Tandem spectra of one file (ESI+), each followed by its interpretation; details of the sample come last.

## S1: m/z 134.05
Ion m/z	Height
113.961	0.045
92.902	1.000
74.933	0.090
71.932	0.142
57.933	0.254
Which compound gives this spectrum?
Reads as inorganic or metal-containing ion. This scan alone may not settle the call. tR 357 s.

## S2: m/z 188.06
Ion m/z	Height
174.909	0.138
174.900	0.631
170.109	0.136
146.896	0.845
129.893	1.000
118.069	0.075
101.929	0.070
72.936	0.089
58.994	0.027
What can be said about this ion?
Reads as inorganic or metal-containing ion. tR 357 s.

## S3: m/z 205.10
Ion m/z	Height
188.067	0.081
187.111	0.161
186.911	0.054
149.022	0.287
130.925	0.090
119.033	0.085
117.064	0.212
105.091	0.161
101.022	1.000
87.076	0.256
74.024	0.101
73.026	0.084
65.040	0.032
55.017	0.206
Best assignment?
No formula scored well. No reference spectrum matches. tR 358 s.

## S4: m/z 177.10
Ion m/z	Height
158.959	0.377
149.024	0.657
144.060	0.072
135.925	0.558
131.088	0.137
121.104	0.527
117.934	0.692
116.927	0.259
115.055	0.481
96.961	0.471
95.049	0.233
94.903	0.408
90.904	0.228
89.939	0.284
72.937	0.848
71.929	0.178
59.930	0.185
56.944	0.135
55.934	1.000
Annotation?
Reads as inorganic or metal-containing ion. tR 358 s.

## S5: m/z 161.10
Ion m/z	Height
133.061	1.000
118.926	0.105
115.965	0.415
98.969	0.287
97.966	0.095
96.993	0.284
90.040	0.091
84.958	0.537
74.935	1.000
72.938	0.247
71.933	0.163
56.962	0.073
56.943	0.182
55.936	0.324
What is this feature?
Reads as inorganic or metal-containing ion. The spectrum may be mixed. tR 358 s.

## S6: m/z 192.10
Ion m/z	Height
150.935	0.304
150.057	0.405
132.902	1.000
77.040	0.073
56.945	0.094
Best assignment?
Reads as inorganic or metal-containing ion. This scan alone may not settle the call. tR 357 s.

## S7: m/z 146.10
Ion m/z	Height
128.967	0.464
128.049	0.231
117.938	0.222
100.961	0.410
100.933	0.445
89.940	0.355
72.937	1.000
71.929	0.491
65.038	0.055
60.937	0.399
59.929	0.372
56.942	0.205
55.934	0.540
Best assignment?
Reads as inorganic or metal-containing ion. tR 358 s.

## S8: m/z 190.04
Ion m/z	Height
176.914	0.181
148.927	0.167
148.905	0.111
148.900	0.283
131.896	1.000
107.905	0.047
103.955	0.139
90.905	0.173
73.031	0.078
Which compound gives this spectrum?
Reads as inorganic or metal-containing ion. tR 357 s.

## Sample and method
Source: Mus musculus
Instrument: ABI Sciex 5600 TripleTOF
Preparation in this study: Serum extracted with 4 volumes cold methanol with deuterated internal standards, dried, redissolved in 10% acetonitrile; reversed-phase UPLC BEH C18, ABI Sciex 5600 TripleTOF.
Genotype: wild type
Treatment: PCB126
Material: serum
Run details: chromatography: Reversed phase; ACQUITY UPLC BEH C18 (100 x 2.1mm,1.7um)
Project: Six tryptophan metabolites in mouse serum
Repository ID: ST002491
